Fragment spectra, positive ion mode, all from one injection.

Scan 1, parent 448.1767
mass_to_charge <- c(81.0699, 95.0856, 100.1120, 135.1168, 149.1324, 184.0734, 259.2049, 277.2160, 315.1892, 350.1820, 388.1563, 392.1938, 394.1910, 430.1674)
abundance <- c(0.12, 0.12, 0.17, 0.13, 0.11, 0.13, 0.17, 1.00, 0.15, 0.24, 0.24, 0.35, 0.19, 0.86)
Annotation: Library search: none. Formula: undetermined. Mass differences fit H2O to 430.1674, C2H4O2 to 388.1563. By mass alone: 149.1324 C11H17+, 135.1168 C10H15+, 100.1120 C6H14N+, 95.0856 C7H11+, 81.0699 C6H9+. RT 864 s.

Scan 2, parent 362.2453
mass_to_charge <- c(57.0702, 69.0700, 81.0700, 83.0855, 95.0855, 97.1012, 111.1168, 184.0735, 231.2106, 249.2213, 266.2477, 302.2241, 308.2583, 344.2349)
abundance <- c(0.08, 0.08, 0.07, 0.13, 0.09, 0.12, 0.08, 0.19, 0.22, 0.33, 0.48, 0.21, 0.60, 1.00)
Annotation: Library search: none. Formula candidates: C19H37ClNO3+ (100% of fragment height). Mass differences fit H2O to 344.2349, C2H4O2 to 302.2241. By mass alone: 111.1168 C8H15+, 97.1012 C7H13+, 95.0855 C7H11+, 83.0855 C6H11+, 81.0700 C6H9+, 69.0700 C5H9+, 57.0702 C4H9+. RT 864 s.

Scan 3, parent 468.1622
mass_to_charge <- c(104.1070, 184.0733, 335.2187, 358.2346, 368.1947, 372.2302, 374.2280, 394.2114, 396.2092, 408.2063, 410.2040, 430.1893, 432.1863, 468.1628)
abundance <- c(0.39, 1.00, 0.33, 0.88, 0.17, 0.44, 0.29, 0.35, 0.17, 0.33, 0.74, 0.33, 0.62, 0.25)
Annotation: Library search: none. Formula: undetermined. Mass differences fit HCl to 432.1863. By mass alone: 104.1070 C5H14NO+. RT 866 s.

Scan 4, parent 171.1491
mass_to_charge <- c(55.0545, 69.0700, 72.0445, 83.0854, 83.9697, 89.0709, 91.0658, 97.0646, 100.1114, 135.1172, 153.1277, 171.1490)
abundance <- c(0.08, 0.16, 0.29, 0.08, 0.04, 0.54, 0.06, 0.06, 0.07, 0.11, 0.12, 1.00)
label <- c("C4H7+", "C5H9+", "C3H6NO+ (C6H13N lost)", "C6H11+ (C3H8N2O lost)", NA, "C3H9N2O+ (C6H10 lost)", NA, "C6H9O+ (C3H10N2 lost)", "C6H14N+ (C3H5NO lost)", NA, NA, "precursor")
Annotation: [M+H]+ of C9H18N2O; a weak lead is 3-Cyclohexyl-1,1-dimethylurea, CN(C)C(=O)NC1CCCCC1 or something close to it. Confidence 0.55. RT 868 s.
Chance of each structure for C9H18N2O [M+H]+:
  3-Cyclohexyl-1,1-dimethylurea, CN(C)C(=O)NC1CCCCC1, p=0.30
  none of these, p=0.70

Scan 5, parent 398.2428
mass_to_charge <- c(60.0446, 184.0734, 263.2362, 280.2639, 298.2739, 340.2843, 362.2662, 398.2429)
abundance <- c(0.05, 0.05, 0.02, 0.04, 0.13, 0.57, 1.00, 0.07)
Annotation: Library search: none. Formula: undetermined. Mass differences fit HCl to 362.2662. By mass alone: 60.0446 C2H6NO+. RT 871 s.

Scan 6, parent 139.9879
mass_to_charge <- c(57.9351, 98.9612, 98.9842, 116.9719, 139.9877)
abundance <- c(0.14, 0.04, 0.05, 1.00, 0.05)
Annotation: Likely inorganic or metal-containing ion. Confidence 0.80. RT 873 s.

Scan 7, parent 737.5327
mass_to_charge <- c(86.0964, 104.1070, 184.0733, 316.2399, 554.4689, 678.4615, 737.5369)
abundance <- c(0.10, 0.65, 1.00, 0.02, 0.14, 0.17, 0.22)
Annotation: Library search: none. Formula: undetermined. Mass differences fit C3H9N to 678.4615. By mass alone: 104.1070 C5H14NO+, 86.0964 C5H12N+. RT 873 s.

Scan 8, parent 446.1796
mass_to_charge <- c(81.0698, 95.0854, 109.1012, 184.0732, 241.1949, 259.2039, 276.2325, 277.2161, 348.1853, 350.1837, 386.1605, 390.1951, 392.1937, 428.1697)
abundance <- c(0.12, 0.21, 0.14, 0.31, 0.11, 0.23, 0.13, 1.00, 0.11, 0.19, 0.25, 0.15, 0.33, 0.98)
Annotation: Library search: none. Formula: undetermined. Mass differences fit H2O to 428.1697. By mass alone: 109.1012 C8H13+, 95.0854 C7H11+, 81.0698 C6H9+. RT 875 s.

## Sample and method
Organism or sample type: Homo sapiens
Material: vaginal fluid
Method: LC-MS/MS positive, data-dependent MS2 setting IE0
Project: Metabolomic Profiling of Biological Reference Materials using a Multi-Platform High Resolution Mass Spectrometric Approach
